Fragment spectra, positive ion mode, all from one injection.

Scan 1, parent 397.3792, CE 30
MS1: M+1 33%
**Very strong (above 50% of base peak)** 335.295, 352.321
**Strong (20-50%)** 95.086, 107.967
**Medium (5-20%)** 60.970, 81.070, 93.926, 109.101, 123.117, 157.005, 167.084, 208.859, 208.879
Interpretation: Precursor loses C2H7N to 352.321. Fragments with one fitting formula: 123.117 C9H15+, 109.101 C8H13+, 95.086 C7H11+. Elutes at 1192 s.

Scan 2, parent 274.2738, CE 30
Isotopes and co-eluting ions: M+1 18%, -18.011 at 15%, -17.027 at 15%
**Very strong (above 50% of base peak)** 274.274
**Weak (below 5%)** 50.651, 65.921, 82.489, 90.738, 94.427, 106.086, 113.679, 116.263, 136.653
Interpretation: Ion formula C16H36NO2+; adduct and structure open. A better scan would help confirm this. Elutes at 1453 s.

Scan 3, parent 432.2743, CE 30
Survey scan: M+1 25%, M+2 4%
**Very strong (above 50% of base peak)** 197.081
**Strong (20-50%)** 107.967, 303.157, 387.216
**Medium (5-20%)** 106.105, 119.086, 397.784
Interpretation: Precursor loses C2H7N to 387.216. Fragments with one fitting formula: 119.086 C9H11+. Elutes at 1072 s.

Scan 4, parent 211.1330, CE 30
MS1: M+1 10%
**Very strong (above 50% of base peak)** 123.080 [C8H11O+ (loss of C4H8O2)], 211.133 [C12H19O3+ (precursor)]
**Strong (20-50%)** 153.091 [C9H13O2+ (loss of C3H6O)]
**Medium (5-20%)** 95.086 [C7H11+ (loss of C5H8O3)], 109.102 [C8H13+ (loss of C4H6O3)], 111.044 [C6H7O2+ (loss of C6H12O)], 165.127 [C11H17O+ (loss of CH2O2)], 193.124, 193.160
**Weak (below 5%)** 67.055 [C5H7+ (loss of C7H12O3)], 78.964, 81.070 [C6H9+ (loss of C6H10O3)], 107.086 [C8H11+ (loss of C4H8O3)], 125.096 [C8H13O+ (loss of C4H6O2)], 148.969, 151.114
Interpretation: Ion C12H19O3+, likely [M+H]+ of C12H18O3; structure open. Elutes at 1096 s.

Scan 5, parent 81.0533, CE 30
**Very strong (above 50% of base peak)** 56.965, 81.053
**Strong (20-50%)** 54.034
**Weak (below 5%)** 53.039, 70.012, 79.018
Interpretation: Unassigned. The spectrum may be mixed. Elutes at 1083 s.

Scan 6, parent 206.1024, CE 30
**Very strong (above 50% of base peak)** 73.028 [C3H5O2+ (loss of C5H11NO3)], 160.097 [C7H14NO3+ (loss of CH2O2)], 206.103 [C8H16NO5+ (precursor)]
**Medium (5-20%)** 57.012, 57.087, 67.974, 88.076 [C4H10NO+ (loss of C4H6O4)], 116.053, 148.117, 175.143, 189.021, 194.865
Interpretation: Best ion formula, uncertain: C8H16NO5+. This spectrum alone may not be enough to confirm it. Elutes at 1489 s.

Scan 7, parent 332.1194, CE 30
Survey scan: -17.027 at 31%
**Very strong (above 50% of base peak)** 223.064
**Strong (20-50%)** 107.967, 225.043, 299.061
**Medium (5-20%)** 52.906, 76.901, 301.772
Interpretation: Likely siloxane background ion. Elutes at 1013 s.

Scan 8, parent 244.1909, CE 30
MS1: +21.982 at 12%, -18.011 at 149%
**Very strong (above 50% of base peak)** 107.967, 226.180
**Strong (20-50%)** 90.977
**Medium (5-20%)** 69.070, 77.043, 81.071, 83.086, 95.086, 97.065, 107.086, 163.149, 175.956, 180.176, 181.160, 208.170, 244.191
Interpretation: Ion C13H26NO3+, likely [M+H]+ of C13H25NO3; structure open. Some main peaks are unassigned, so the spectrum may be mixed. Elutes at 1212 s.

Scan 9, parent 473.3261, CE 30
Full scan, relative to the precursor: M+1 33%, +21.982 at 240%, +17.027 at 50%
**Very strong (above 50% of base peak)** 193.159 [C13H21O+], 409.308
**Strong (20-50%)** 107.967, 175.148 [C13H19+], 177.163 [C13H21+], 391.297
**Medium (5-20%)** 85.949, 189.163 [C14H21+], 370.373
Interpretation: Best ion formula, uncertain: C29H45O5+. Elutes at 1027 s.

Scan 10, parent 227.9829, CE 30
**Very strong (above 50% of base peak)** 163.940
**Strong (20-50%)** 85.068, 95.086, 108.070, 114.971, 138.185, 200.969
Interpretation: Likely inorganic or metal-containing ion. A better scan would help confirm this. The spectrum may be mixed. Elutes at 1533 s.

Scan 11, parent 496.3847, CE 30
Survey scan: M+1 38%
**Very strong (above 50% of base peak)** 73.028 [C3H5O2+], 89.060 [C4H9O2+], 451.363 [C24H51O7+ (loss of CH3NO)]
**Strong (20-50%)** 57.070 [C4H9+], 71.086 [C5H11+], 107.967, 133.086 [C6H13O3+], 257.245, 283.177, 496.385 [C25H54NO8+ (precursor)]
**Medium (5-20%)** 61.078, 89.002, 167.013, 396.789
Interpretation: Ion C25H54NO8+, likely [M+NH4]+ of C25H50O8; structure open. Class: Carboxylic acids and derivatives. Elutes at 1228 s.
Chance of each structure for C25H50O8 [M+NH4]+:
- CCCCCCCCCCCCOCCOCCOCCOCCOCCOCCOC=O (in silico): 18%
- not listed: 82%

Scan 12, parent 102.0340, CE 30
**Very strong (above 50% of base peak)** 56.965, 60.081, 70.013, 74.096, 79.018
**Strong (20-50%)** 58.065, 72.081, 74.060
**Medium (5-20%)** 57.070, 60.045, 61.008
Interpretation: Unassigned. The spectrum may be mixed. Elutes at 1084 s.

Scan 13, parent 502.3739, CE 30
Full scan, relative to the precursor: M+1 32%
**Very strong (above 50% of base peak)** 89.060, 133.086, 359.207 [C18H31O7+ (loss of C9H21N)], 485.348 [C27H49O7+ (loss of NH3)]
**Strong (20-50%)** 57.070 [C4H9+], 71.086 [C5H11+], 85.101 [C6H13+], 107.967, 121.065 [C8H9O+], 165.091 [C10H13O2+], 177.112, 184.890
**Medium (5-20%)** 182.817, 247.204
Interpretation: Tentatively CCCCCCCCCc1ccc(OCCOCCOCCOCCOCCOCCO)cc1 or a related isomer (C27H48O7, [M+NH4]+). Class: Benzene and substituted derivatives. Elutes at 1125 s.
Chance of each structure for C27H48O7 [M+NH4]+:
- CCCCCCC(C)(C)c1ccc(OCCOCCOCCOCCOCCOCCO)cc1: 21%
- CCCCCCCCCc1ccc(OCCOCCOCCOCCOCCOCCO)cc1: 14%
- not listed: 65%

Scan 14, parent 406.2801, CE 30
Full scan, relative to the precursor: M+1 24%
**Very strong (above 50% of base peak)** 107.967, 129.018 [C5H5O4+], 185.081 [C9H13O4+], 259.154 [C13H23O5+ (loss of C7H17NO2)]
**Strong (20-50%)** 52.900, 156.876
Interpretation: Ion C20H40NO7+, likely [M+NH4]+ of C20H36O7; structure open. Class: Carboxylic acids and derivatives. A better scan would help confirm this. Elutes at 1095 s.
Chance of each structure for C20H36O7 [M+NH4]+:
- CCCCCCOC(=O)C(O)(CC(=O)OCCCC)CC(=O)OCCCC: 25%
- CCCCCCOC(=O)CC(O)(CC(=O)OCCCC)C(=O)OCCCC (in silico): 13%
- tributyl 2-ethoxypropane-1,2,3-tricarboxylate, CCCCOC(=O)CC(CC(=O)OCCCC)(OCC)C(=O)OCCCC: 3%
- not listed: 59%

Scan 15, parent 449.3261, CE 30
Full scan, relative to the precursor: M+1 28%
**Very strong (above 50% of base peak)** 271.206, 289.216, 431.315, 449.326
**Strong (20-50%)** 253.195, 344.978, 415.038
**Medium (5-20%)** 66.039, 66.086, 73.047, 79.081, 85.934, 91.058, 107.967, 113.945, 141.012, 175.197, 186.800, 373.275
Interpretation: Ion formula C27H45O5+; adduct and structure open. Elutes at 1000 s.

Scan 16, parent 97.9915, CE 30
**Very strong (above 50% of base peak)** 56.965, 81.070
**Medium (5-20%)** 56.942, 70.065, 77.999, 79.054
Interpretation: Not annotated. The spectrum may be mixed. Elutes at 1059 s.

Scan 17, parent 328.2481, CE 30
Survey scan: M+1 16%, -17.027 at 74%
**Very strong (above 50% of base peak)** 125.096 [C8H13O+]
**Strong (20-50%)** 55.018 [C3H3O+], 55.055 [C4H7+], 97.101 [C7H13+], 107.967, 153.066, 234.040, 275.200 [C18H27O2+ (loss of 2 H2O + NH3)], 293.210
**Medium (5-20%)** 93.070 [C7H9+], 177.127 [C12H17O+ (loss of C6H17NO3)], 190.810, 252.049, 257.189, 303.855, 313.322
Interpretation: Ion C18H34NO4+, likely [M+NH4]+ of C18H30O4; structure open. Elutes at 1036 s.

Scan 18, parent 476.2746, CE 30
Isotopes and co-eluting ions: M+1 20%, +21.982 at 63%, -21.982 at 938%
**Very strong (above 50% of base peak)** 433.232 [C19H39NaO7P+ (loss of C2H5N)], 476.274 [C21H44NNaO7P+ (precursor)]
**Strong (20-50%)** 107.967, 313.274 [C19H37O3+ (loss of C2H7NNaO4P)], 415.223 [C19H37NaO6P+ (loss of C2H7NO)]
**Medium (5-20%)** 124.985, 208.808, 270.862
Interpretation: A weak lead: LPE 16:0, C21H44NO7P, [M+Na]+. Elutes at 1076 s.

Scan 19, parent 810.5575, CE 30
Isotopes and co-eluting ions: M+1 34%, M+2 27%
**Very strong (above 50% of base peak)** 89.060 [C4H9O2+], 133.086 [C6H13O3+]
**Strong (20-50%)** 57.070 [C4H9+], 71.086 [C5H11+], 85.102 [C6H13+], 87.044 [C4H7O2+], 177.112 [C8H17O4+], 291.231, 810.556 [C41H80NO14+ (precursor)]
**Medium (5-20%)** 131.071 [C6H11O3+], 147.080 [C10H11O+], 175.097 [C8H15O4+], 229.968, 247.207 [C17H27O+], 323.192, 530.435, 793.526
Interpretation: Tentatively CCCCCCCCCc1ccc(OCCOCCOCCOCCOCCOCCOCCOCCOCCOCCOCCOCCOCCO)cc1 or a related isomer (C41H76O14, [M+NH4]+). Elutes at 1113 s.
Chance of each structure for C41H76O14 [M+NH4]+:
- CCCCCCCCCc1ccc(OCCOCCOCCOCCOCCOCCOCCOCCOCCOCCOCCOCCOCCO)cc1: 23%
- CCCCCCC(C)(C)c1ccc(OCCOCCOCCOCCOCCOCCOCCOCCOCCOCCOCCOCCOCCO)cc1: 5%
- CCC(C)CCC(CC)c1ccc(OCCOCCOCCOCCOCCOCCOCCOCCOCCOCCOCCOCCOCCO)cc1: 5%
- CCCCCC(C)(CC)c1ccc(OCCOCCOCCOCCOCCOCCOCCOCCOCCOCCOCCOCCOCCO)cc1: 3%
- not listed: 64%

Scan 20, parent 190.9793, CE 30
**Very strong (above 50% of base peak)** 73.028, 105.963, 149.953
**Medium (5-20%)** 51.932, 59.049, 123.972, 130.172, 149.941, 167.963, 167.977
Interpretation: Likely inorganic or metal-containing ion. Elutes at 1440 s.

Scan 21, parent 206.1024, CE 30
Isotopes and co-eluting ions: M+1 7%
**Very strong (above 50% of base peak)** 73.028 [C3H5O2+ (loss of C5H11NO3)], 160.097 [C7H14NO3+ (loss of CH2O2)], 206.102 [C8H16NO5+ (precursor)]
**Medium (5-20%)** 88.076 [C4H10NO+ (loss of C4H6O4)], 114.091 [C6H12NO+ (loss of C2H4O4)], 116.053, 118.948, 130.984, 182.954
**Weak (below 5%)** 87.098, 165.108
Interpretation: Ion C8H16NO5+, likely [M+H]+ of C8H15NO5; structure open. Class: Carboxylic acids and derivatives. Elutes at 1070 s.
Chance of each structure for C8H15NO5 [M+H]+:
- O=COCCN(CCO)CCOC=O (in silico): 12%
- not listed: 88%

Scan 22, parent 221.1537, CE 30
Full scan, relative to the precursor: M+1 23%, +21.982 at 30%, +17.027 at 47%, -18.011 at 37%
**Very strong (above 50% of base peak)** 57.070 [C4H9+ (piece *C(C)(C)C)]
**Strong (20-50%)** 165.091 [C10H13O2+ (piece *C1=CC(=O)C=C(C(C)(C)C)C1=O)]
**Medium (5-20%)** 90.977, 221.154 [C14H21O2+ (precursor)]
**Weak (below 5%)** 81.055, 119.085, 137.060 [C8H9O2+ (loss of C6H12)], 137.097 [C9H13O+ (loss of C5H8O)], 151.075, 175.149, 177.158, 210.055, 210.073
Interpretation: [M+H]+ of C14H20O2, probably 2,6-Di-tert-butyl-1,4-benzoquinone, CC(C)(C)C1=CC(=O)C=C(C(C)(C)C)C1=O. Class: Prenol lipids. Elutes at 1036 s.
Chance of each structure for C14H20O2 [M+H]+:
- 2,6-Di-tert-butyl-1,4-benzoquinone, CC(C)(C)C1=CC(=O)C=C(C(C)(C)C)C1=O: 80%
- CC(C)(C)C1=CC(=O)C(C(C)(C)C)=CC1=O: 8%
- not listed: 12%

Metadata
Instrument: Thermo Q Exactive Orbitrap
Run type: pooled QC
Sample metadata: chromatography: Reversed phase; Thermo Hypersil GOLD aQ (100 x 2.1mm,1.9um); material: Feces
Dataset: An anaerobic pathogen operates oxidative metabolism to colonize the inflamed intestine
